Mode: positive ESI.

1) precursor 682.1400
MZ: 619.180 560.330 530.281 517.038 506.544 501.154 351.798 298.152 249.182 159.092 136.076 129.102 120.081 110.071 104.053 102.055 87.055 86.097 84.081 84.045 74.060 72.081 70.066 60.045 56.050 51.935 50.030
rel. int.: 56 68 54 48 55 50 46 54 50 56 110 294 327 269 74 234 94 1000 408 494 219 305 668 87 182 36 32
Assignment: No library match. No confident formula. Small ions: 159.092 C10H11N2+, 136.076 C8H10NO+, 129.102 C6H13N2O+, 120.081 C8H10N+, 110.071 C5H8N3+, 102.055 C4H8NO2+, 87.055 C3H7N2O+, 86.097 C5H12N+, 84.081 C5H10N+, 84.045 C4H6NO+, 74.060 C3H8NO+, 72.081 C4H10N+, 70.066 C4H8N+, 60.045 C2H6NO+, 56.050 C3H6N+. Often a marker: 120.081 (phenylalanine immonium), 110.071 (histidine immonium), 86.097 (leucine or isoleucine immonium); isomers are possible. Retention time: 4.5 min.

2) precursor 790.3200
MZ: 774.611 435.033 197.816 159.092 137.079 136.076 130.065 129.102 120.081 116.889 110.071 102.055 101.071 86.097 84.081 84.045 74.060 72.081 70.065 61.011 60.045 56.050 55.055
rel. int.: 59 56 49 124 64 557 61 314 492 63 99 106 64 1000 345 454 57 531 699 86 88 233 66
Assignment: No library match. No confident formula. Small ions: 159.092 C10H11N2+, 136.076 C8H10NO+, 130.065 C9H8N+, 129.102 C6H13N2O+, 120.081 C8H10N+, 110.071 C5H8N3+, 102.055 C4H8NO2+, 101.071 C4H9N2O+, 86.097 C5H12N+, 84.081 C5H10N+, 84.045 C4H6NO+, 74.060 C3H8NO+, 72.081 C4H10N+, 70.065 C4H8N+, 60.045 C2H6NO+, 56.050 C3H6N+, 55.055 C4H7+. Often a marker: 136.076 (tyrosine immonium), 120.081 (phenylalanine immonium), 86.097 (leucine or isoleucine immonium); isomers are possible. Retention time: 4.8 min.

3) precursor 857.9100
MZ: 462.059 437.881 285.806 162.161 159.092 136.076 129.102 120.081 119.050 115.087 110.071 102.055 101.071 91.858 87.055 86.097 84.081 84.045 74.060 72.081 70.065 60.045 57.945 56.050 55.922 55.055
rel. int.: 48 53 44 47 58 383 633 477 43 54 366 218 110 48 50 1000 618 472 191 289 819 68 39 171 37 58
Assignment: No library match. No confident formula. Small ions: 159.092 C10H11N2+, 136.076 C8H10NO+, 129.102 C6H13N2O+, 120.081 C8H10N+, 115.087 C5H11N2O+, 110.071 C5H8N3+, 102.055 C4H8NO2+, 101.071 C4H9N2O+, 87.055 C3H7N2O+, 86.097 C5H12N+, 84.081 C5H10N+, 84.045 C4H6NO+, 74.060 C3H8NO+, 72.081 C4H10N+, 70.065 C4H8N+, 60.045 C2H6NO+, 56.050 C3H6N+, 55.055 C4H7+. Often a marker: 136.076 (tyrosine immonium), 120.081 (phenylalanine immonium), 110.071 (histidine immonium); isomers are possible. Retention time: 4.5 min.

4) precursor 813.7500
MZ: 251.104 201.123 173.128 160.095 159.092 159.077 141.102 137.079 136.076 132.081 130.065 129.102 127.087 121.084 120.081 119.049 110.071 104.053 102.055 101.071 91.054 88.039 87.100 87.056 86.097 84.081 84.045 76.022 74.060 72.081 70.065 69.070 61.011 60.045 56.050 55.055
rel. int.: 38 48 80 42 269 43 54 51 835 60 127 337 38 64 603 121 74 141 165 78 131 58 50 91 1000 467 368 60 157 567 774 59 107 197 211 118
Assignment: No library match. No confident formula. Small ions: 159.092 C10H11N2+, 141.102 C7H13N2O+, 136.076 C8H10NO+, 132.081 C9H10N+, 130.065 C9H8N+, 129.102 C6H13N2O+, 120.081 C8H10N+, 110.071 C5H8N3+, 102.055 C4H8NO2+, 101.071 C4H9N2O+, 91.054 C7H7+, 88.039 C3H6NO2+, 87.056 C3H7N2O+, 86.097 C5H12N+, 84.081 C5H10N+, 84.045 C4H6NO+, 74.060 C3H8NO+, 72.081 C4H10N+, 70.065 C4H8N+, 69.070 C5H9+, 60.045 C2H6NO+, 56.050 C3H6N+, 55.055 C4H7+. Often a marker: 159.092 (tryptophan immonium), 136.076 (tyrosine immonium), 120.081 (phenylalanine immonium); isomers are possible. Retention time: 4.8 min.

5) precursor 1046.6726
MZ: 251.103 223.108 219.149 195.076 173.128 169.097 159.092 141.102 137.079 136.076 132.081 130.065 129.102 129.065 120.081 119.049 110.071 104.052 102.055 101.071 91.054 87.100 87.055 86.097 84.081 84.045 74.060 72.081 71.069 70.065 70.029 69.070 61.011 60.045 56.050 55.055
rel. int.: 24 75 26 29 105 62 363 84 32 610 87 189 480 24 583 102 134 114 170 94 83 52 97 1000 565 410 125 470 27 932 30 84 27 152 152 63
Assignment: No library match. No confident formula. Small ions: 169.097 C8H13N2O2+, 159.092 C10H11N2+, 141.102 C7H13N2O+, 136.076 C8H10NO+, 132.081 C9H10N+, 130.065 C9H8N+, 129.102 C6H13N2O+, 120.081 C8H10N+, 110.071 C5H8N3+, 102.055 C4H8NO2+, 101.071 C4H9N2O+, 91.054 C7H7+, 87.055 C3H7N2O+, 86.097 C5H12N+, 84.081 C5H10N+, 84.045 C4H6NO+, 74.060 C3H8NO+, 72.081 C4H10N+, 70.065 C4H8N+, 69.070 C5H9+, 60.045 C2H6NO+, 56.050 C3H6N+, 55.055 C4H7+. Often a marker: 159.092 (tryptophan immonium), 136.076 (tyrosine immonium), 130.065 (indole methylene); isomers are possible. Retention time: 4.7 min.

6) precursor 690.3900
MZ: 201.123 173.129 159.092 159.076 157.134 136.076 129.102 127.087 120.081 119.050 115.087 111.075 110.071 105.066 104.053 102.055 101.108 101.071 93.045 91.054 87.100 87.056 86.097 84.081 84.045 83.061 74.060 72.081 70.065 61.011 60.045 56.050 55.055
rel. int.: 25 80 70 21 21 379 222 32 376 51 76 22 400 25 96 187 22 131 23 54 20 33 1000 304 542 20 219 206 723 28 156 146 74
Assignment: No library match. Tentative formulas, best first: C43H52N3O5+, score 0.09. Small ions: 173.129 C8H17N2O2+, 159.092 C10H11N2+, 136.076 C8H10NO+, 129.102 C6H13N2O+, 120.081 C8H10N+, 115.087 C5H11N2O+, 110.071 C5H8N3+, 102.055 C4H8NO2+, 101.071 C4H9N2O+, 91.054 C7H7+, 86.097 C5H12N+, 84.081 C5H10N+, 84.045 C4H6NO+, 74.060 C3H8NO+, 72.081 C4H10N+, 70.065 C4H8N+, 60.045 C2H6NO+, 56.050 C3H6N+, 55.055 C4H7+. Often a marker: 136.076 (tyrosine immonium), 120.081 (phenylalanine immonium), 110.071 (histidine immonium); isomers are possible. Retention time: 4.6 min.

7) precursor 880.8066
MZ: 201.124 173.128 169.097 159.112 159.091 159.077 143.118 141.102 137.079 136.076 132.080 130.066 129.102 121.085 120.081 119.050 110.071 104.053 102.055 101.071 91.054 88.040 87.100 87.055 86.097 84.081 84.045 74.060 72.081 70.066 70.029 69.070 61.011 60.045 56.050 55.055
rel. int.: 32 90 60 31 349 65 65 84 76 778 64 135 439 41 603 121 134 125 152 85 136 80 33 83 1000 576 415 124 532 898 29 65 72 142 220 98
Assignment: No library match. No confident formula. Small ions: 159.091 C10H11N2+, 143.118 C7H15N2O+, 141.102 C7H13N2O+, 136.076 C8H10NO+, 132.080 C9H10N+, 130.066 C9H8N+, 129.102 C6H13N2O+, 120.081 C8H10N+, 110.071 C5H8N3+, 102.055 C4H8NO2+, 101.071 C4H9N2O+, 91.054 C7H7+, 88.040 C3H6NO2+, 87.055 C3H7N2O+, 86.097 C5H12N+, 84.081 C5H10N+, 84.045 C4H6NO+, 74.060 C3H8NO+, 72.081 C4H10N+, 70.066 C4H8N+, 69.070 C5H9+, 60.045 C2H6NO+, 56.050 C3H6N+, 55.055 C4H7+. Often a marker: 159.091 (tryptophan immonium), 136.076 (tyrosine immonium), 120.081 (phenylalanine immonium); isomers are possible. Retention time: 4.8 min.

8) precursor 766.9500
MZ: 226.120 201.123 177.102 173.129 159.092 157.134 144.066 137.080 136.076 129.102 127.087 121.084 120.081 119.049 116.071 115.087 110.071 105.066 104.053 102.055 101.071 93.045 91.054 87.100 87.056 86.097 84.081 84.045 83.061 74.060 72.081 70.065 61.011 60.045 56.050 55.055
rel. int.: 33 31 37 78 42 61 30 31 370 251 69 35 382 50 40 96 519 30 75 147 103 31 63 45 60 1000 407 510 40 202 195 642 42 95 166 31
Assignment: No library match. No confident formula. Small ions: 173.129 C8H17N2O2+, 157.134 C8H17N2O+, 136.076 C8H10NO+, 129.102 C6H13N2O+, 127.087 C6H11N2O+, 120.081 C8H10N+, 115.087 C5H11N2O+, 110.071 C5H8N3+, 102.055 C4H8NO2+, 101.071 C4H9N2O+, 91.054 C7H7+, 87.056 C3H7N2O+, 86.097 C5H12N+, 84.081 C5H10N+, 84.045 C4H6NO+, 74.060 C3H8NO+, 72.081 C4H10N+, 70.065 C4H8N+, 60.045 C2H6NO+, 56.050 C3H6N+. Often a marker: 136.076 (tyrosine immonium), 120.081 (phenylalanine immonium), 110.071 (histidine immonium); isomers are possible. Retention time: 4.5 min.

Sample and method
Source: Mus musculus
Acquired on: Q Exactive
Preparation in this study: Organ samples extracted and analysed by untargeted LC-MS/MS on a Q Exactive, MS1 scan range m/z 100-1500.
Sex: female
Data set: ABX 3D Mouse Plates 22-28
